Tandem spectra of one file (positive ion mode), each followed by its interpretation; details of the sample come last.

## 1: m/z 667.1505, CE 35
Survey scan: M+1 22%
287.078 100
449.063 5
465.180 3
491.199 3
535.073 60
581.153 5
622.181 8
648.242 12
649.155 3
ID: Candidate ion formulas, none certain: C21H37N2O18P2+ (78% of fragment height). The first would be C21H36N2O18P2 as [M+H]+. Under C21H37N2O18P2+: fragment formulas: 581.153 C18H35N2O15P2+, 535.073 C15H25N2O15P2+, 449.063 C13H23O13P2+, 287.078 C11H16N2O5P+. It comes off at 45.7 min.

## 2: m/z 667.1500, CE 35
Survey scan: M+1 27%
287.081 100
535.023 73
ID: Composition C29H31O18+; not identified further. This scan alone may not settle the call. Much of the strong signal is not assigned to this ion. It comes off at 46.7 min.

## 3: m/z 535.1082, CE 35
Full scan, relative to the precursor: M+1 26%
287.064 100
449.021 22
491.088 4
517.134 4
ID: Tentative composition C24H23O14+. This scan alone may not settle the call. Much of the strong signal is not assigned to this ion. It comes off at 47.3 min.

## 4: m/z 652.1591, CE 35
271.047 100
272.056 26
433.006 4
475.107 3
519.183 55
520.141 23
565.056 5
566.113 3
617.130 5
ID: Composition C29H31O17+; not identified further. The selected precursor is its M+1 isotope peak. The spectrum may be mixed. It comes off at 49.0 min.

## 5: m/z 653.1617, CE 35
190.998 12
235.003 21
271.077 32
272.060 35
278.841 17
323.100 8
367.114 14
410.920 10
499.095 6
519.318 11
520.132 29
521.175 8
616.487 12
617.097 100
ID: Tentative composition C29H31O17+. The selected precursor is its M+2 isotope peak. The spectrum may be mixed. It comes off at 49.1 min.

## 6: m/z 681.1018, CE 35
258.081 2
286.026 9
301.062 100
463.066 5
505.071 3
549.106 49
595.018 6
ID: Unknown. The spectrum may be mixed. It comes off at 49.1 min.

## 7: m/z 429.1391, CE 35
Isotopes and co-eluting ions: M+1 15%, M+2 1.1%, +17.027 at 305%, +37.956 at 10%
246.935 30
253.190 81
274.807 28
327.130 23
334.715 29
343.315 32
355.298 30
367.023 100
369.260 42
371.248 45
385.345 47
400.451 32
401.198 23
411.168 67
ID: Composition C19H25O11+; not identified further. Another ion of the same compound would help confirm this. Much of the strong signal is not assigned to this ion. It comes off at 49.4 min.

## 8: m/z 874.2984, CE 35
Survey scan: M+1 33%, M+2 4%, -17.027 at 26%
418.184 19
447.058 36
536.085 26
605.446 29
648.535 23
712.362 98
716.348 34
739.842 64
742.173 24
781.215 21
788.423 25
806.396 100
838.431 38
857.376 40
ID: Composition C38H52NO22+; not identified further. Another ion of the same compound would help confirm this. Much of the strong signal is not assigned to this ion. It comes off at 49.4 min.

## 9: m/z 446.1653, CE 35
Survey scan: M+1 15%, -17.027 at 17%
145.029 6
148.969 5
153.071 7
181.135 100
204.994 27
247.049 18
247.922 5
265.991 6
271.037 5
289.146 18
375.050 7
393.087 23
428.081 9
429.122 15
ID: Composition C19H28NO11+; not identified further. This scan alone may not settle the call. Much of the strong signal is not assigned to this ion. It comes off at 49.8 min.

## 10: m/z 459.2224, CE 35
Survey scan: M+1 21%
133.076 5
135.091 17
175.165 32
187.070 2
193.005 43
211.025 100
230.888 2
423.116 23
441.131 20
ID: No annotation. It comes off at 49.8 min.

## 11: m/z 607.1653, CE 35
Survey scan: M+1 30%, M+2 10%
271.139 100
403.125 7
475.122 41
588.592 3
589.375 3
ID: Neutral losses: C5H8O4 to 475.122. Candidate ion formulas, none certain: C28H31O15+ (76% of fragment height). The first would be C28H30O15 as [M+H]+. Under C28H31O15+: fragment formulas: 475.122 C23H23O11+, 403.125 C17H23O11+. It comes off at 50.3 min.

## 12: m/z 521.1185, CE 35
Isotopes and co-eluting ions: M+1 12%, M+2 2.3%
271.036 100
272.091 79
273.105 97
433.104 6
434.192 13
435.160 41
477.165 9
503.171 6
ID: Tentative composition C24H23O13+. The selected precursor is its M+2 isotope peak. It comes off at 50.4 min.

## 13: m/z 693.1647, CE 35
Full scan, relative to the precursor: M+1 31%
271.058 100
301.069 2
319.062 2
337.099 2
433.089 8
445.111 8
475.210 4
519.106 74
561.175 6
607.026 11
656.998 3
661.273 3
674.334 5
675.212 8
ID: Candidate ion formulas, none certain: C25H34N4O17P+ (68% of fragment height). It comes off at 51.3 min.

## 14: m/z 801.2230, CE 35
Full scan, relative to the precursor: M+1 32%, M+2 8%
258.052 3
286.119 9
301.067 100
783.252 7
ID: Tentative composition C38H41O19+. It comes off at 54.4 min.

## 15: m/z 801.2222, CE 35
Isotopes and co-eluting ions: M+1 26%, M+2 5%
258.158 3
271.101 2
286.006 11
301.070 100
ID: Tentative composition C38H41O19+. Estimated probability 0.54. It comes off at 55.2 min.
Fragment ions: 301.070: C16H13O6+

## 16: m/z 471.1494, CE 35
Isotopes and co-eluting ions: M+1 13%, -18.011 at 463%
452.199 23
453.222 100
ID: Tentative composition C21H27O12+. Another ion of the same compound would help confirm this. Much of the strong signal is not assigned to this ion. It comes off at 55.6 min.

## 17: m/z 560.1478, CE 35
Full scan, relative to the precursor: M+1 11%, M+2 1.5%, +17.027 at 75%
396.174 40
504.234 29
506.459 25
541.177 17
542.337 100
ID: Tentative composition C27H27O13+. The selected precursor is its M+1 isotope peak. It comes off at 56.8 min.

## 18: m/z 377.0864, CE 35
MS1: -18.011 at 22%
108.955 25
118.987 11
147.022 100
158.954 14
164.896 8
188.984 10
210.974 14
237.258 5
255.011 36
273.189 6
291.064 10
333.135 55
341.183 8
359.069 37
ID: Tentative composition C18H17O9+. Another ion of the same compound would help confirm this. Much of the strong signal is not assigned to this ion. It comes off at 57.2 min.

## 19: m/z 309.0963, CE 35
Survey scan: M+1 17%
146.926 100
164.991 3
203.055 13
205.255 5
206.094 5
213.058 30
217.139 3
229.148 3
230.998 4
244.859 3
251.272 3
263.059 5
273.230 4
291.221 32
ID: Tentative composition C15H17O7+. This scan alone may not settle the call. Much of the strong signal is not assigned to this ion. It comes off at 58.3 min.

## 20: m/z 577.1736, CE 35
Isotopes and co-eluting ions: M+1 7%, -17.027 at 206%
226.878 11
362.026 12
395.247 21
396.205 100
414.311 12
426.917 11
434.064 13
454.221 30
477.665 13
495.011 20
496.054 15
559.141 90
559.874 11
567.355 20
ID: Candidate ion formulas, none certain: C30H32F2KN2O3S+ (47% of fragment height). It comes off at 58.7 min.

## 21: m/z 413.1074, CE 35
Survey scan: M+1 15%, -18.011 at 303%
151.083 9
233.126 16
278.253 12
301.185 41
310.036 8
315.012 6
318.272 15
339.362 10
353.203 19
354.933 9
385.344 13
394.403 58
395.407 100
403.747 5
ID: Tentative composition C18H21O11+. Another ion of the same compound would help confirm this. Much of the strong signal is not assigned to this ion. It comes off at 59.7 min.

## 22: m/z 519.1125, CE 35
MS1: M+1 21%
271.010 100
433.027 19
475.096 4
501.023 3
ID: Composition C24H23O13+; not identified further. This scan alone may not settle the call. It comes off at 61.2 min.

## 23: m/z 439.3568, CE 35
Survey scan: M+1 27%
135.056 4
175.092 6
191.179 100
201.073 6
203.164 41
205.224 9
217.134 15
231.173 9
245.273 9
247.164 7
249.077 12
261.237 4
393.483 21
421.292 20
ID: Tentative composition C30H47O2+. Much of the strong signal is not assigned to this ion. It comes off at 61.7 min.

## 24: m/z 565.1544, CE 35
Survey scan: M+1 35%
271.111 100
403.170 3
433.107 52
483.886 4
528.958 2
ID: Candidate ion formulas, none certain: C30H31O7P2+ (76% of fragment height). It comes off at 61.9 min.

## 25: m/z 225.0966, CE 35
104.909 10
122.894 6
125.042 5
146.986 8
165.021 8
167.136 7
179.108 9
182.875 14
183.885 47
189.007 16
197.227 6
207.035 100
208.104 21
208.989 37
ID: Tentative composition C8H17O7+. Another ion of the same compound would help confirm this. Much of the strong signal is not assigned to this ion. The spectrum may be mixed. It comes off at 66.0 min.

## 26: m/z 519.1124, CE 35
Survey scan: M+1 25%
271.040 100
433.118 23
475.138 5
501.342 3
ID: [M+H]+ of C24H22O13; a weak lead is O=C(O)CC(=O)OCC1OC(Oc2cc(O)c3c(=O)cc(-c4ccc(O)cc4)oc3c2)C(O)C(O)C1O or something close to it. This scan alone may not settle the call. Estimated probability 0.53. It comes off at 66.1 min.

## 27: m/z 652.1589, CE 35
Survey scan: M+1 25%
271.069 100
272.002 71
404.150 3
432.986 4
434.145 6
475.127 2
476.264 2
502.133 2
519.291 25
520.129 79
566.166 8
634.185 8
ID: Composition C29H31O17+; not identified further. The selected precursor is its M+1 isotope peak. It comes off at 66.3 min.

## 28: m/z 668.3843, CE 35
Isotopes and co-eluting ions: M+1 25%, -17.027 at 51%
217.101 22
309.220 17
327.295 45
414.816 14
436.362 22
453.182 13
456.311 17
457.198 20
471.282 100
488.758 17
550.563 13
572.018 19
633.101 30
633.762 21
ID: Candidate ion formulas, none certain: C42H52F2N3S+ (48% of fragment height). It comes off at 69.2 min.

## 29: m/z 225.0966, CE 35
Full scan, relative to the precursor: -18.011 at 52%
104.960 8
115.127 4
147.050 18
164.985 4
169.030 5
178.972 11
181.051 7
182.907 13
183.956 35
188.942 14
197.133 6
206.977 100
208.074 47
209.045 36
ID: Tentative composition C8H17O7+. Another ion of the same compound would help confirm this. Much of the strong signal is not assigned to this ion. It comes off at 69.7 min.

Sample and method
Listed for the study as a whole: Petroselinum crispum, blank sample
Mass spectrometer: LTQ-FT (Thermo Fisher Scientific)
Sample: treatment: greenhouse grown, 34S labeled; organism: Petroselinum crispum; tissue: shoot
Dataset: LC-MS analysis of parsley
Repository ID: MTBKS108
